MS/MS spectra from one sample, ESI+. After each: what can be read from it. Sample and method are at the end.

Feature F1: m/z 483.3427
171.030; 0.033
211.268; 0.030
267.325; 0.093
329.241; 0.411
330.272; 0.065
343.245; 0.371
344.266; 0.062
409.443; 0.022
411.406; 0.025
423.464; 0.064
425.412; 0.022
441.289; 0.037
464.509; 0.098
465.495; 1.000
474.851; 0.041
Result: The ion is C29H48NaO4+. This scan alone may not settle the call. tR 47.6 min.

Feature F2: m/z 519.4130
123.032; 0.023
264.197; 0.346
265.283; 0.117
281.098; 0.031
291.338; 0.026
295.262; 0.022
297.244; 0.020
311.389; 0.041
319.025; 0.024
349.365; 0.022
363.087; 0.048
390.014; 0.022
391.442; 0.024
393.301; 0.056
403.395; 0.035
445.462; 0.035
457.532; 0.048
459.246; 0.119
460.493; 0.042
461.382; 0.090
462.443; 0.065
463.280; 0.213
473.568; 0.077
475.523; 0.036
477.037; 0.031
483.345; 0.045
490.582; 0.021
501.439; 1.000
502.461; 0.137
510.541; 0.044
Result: Ion formula probably C31H55N2O4+. This scan alone may not settle the call. tR 47.4 min.

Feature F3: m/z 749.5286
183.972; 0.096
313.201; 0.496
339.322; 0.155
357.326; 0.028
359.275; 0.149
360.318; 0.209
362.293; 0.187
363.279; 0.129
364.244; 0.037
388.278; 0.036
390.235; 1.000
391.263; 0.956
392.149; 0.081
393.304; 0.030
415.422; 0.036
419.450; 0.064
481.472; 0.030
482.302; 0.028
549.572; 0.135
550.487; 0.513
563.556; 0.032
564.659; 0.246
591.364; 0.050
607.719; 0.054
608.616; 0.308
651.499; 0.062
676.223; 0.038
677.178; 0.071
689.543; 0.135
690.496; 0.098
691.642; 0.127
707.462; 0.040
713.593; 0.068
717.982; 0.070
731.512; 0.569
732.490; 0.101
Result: Ion formula probably C40H78O10P+. This scan alone may not settle the call. tR 47.0 min.

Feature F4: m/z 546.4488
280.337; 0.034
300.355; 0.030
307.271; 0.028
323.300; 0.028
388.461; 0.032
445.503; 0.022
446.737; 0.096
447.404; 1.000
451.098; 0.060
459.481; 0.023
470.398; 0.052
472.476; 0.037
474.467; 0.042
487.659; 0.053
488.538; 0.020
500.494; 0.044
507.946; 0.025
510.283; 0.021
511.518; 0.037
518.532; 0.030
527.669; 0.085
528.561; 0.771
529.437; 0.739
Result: Ion formula probably C34H60NO4+. This scan alone may not settle the call. tR 47.1 min.

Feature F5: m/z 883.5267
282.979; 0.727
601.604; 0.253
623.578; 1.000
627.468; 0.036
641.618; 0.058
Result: Ion C45H81NaO13P+, likely [M+Na]+ of C45H81O13P; structure open. Class: Glycerophospholipids. This scan alone may not settle the call. (p = 0.85). tR 47.3 min.
Fragment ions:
  623.578 C43H75O2+

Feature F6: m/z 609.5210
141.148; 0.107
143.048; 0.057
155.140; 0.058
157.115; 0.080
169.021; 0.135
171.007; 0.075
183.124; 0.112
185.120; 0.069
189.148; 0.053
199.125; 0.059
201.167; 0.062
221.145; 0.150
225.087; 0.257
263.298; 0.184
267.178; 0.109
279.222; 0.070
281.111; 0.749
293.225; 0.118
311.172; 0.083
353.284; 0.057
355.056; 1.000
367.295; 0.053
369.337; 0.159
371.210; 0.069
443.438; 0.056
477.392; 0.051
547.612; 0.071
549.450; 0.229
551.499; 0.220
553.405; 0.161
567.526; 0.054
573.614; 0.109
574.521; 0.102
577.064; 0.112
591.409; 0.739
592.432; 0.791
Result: Ion formula probably C41H69O3+. This ion alone may not settle the call. Some main peaks are unassigned, so the spectrum may be mixed. tR 47.3 min.

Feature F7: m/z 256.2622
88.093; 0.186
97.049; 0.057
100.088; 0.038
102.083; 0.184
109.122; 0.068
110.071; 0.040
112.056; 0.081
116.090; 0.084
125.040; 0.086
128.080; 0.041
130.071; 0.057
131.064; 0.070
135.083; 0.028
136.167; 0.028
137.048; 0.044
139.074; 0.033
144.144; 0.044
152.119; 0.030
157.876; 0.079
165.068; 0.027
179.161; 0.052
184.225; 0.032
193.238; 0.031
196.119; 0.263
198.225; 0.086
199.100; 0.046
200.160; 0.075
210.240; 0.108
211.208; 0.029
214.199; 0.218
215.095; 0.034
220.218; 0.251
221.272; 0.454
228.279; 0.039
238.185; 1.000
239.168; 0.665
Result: Ion formula probably C16H34NO+. Some main peaks are unassigned, so the spectrum may be mixed. tR 47.4 min.

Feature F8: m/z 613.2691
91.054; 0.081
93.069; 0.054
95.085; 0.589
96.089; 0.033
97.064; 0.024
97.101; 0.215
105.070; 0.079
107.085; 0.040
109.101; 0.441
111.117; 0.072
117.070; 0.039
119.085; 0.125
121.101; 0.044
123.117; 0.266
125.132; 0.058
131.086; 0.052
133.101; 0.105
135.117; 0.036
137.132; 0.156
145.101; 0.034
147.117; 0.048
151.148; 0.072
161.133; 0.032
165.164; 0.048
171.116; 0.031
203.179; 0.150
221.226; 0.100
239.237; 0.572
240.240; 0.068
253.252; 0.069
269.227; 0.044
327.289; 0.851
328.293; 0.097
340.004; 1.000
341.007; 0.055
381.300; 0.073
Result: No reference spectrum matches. Ranked ion formulas (unconfirmed): C27H41N4O12+, score 0.12. Small ions: 151.148 C11H19+, 137.132 C10H17+, 133.101 C10H13+, 131.086 C10H11+, 125.132 C9H17+, 123.117 C9H15+, 119.085 C9H11+, 111.117 C8H15+, 109.101 C8H13+, 105.070 C8H9+, 97.101 C7H13+, 95.085 C7H11+, 93.069 C7H9+, 91.054 C7H7+. tR 47.7 min.

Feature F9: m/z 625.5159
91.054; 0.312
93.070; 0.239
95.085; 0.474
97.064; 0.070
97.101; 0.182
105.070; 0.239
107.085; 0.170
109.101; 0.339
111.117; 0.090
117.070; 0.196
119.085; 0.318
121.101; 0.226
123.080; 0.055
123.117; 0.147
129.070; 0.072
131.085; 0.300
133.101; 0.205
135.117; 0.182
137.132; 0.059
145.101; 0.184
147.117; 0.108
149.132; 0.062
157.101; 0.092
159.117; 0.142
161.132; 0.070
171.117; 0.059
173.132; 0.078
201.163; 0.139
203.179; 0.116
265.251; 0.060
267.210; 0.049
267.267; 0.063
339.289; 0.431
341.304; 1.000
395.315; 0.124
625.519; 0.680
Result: Ion formula probably C41H69O4+. tR 47.2 min.
Fragment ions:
  625.519 C41H69O4+ (precursor)
  395.315 C24H43O4+
  341.304 C21H41O3+
  339.289 C21H39O3+
  267.267 C18H35O+
  267.210 C20H27+
  265.251 C18H33O+
  203.179 C15H23+
  201.163 C15H21+
  173.132 C13H17+
  171.117 C13H15+
  161.132 C12H17+
  159.117 C12H15+
  157.101 C12H13+
  149.132 C11H17+
  147.117 C11H15+
  145.101 C11H13+
  137.132 C10H17+
  135.117 C10H15+
  133.101 C10H13+
  131.085 C10H11+
  129.070 C10H9+
  123.117 C9H15+
  123.080 C8H11O+
  121.101 C9H13+
  119.085 C9H11+
  117.070 C9H9+
  111.117 C8H15+
  109.101 C8H13+
  107.085 C8H11+
  105.070 C8H9+
  97.101 C7H13+
  97.064 C6H9O+
  95.085 C7H11+
  93.070 C7H9+
  91.054 C7H7+

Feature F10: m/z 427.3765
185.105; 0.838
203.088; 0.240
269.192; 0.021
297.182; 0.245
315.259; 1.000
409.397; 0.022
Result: The ion is C26H51O4+. This scan alone may not settle the call. Some main peaks are unassigned, so the spectrum may be mixed. tR 47.7 min.

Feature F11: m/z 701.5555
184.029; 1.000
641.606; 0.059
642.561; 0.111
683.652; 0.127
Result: Ion formula probably C39H78N2O6P+. This scan alone may not settle the call. tR 47.1 min.

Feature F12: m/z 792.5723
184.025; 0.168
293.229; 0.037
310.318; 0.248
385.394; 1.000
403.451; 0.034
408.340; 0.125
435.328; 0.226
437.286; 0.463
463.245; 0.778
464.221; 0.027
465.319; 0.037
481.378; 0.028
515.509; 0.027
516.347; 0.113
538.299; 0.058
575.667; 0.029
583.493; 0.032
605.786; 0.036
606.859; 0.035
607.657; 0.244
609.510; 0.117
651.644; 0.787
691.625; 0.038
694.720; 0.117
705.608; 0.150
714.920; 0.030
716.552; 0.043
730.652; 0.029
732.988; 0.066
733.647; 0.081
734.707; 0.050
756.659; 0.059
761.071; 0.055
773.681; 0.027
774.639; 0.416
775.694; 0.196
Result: Ion formula probably C42H83NO10P+. tR 47.7 min.

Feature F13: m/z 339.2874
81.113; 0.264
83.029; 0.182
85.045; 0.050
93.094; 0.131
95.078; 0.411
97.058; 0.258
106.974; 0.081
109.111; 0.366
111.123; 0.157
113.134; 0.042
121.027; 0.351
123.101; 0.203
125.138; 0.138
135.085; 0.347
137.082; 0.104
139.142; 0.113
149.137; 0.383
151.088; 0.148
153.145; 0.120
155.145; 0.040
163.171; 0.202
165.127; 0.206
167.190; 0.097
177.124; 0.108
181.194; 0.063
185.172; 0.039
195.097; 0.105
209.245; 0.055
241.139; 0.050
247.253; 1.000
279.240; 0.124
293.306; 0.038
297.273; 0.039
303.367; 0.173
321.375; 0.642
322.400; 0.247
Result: The ion is C21H39O3+. This scan alone may not settle the call. Some main peaks are unassigned, so the spectrum may be mixed. tR 47.2 min.

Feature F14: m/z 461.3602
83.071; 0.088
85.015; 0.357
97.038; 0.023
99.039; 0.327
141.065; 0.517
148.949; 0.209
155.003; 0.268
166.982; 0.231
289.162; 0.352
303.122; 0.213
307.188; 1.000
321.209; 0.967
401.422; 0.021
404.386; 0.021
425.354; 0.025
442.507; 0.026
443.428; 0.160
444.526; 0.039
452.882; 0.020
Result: Ion formula probably C29H49O4+. This scan alone may not settle the call. Some main peaks are unassigned, so the spectrum may be mixed. tR 47.2 min.

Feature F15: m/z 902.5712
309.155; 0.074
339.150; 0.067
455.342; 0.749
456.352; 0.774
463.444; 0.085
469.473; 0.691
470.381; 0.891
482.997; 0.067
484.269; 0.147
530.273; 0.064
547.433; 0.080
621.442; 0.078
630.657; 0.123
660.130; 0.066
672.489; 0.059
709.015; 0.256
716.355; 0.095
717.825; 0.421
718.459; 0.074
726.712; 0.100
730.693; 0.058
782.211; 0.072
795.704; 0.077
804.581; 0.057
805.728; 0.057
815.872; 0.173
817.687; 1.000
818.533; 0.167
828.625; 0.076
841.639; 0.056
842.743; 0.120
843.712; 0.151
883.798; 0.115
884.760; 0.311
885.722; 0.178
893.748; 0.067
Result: Ion formula probably C47H85NO13P+. tR 47.4 min.

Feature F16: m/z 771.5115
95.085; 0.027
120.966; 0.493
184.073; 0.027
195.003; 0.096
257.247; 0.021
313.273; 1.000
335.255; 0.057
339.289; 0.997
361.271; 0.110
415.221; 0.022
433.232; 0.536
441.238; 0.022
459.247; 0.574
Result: Ion formula probably C40H77NaO10P+. tR 47.3 min.
Fragment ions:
  459.247 C21H41NaO7P+
  433.232 C19H39NaO7P+
  361.271 C21H38NaO3+
  339.289 C21H39O3+
  335.255 C19H36NaO3+
  313.273 C19H37O3+
  195.003 C3H9NaO6P+

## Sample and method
Species: Homo sapiens
Instrument: LTQ Orbitrap Velos
Material: Calu-3 2B4 cells
Method: lipidomics, positive mode
Treatment: MERS-CoV delta35 mutant infection
Time: 7 hours
Title: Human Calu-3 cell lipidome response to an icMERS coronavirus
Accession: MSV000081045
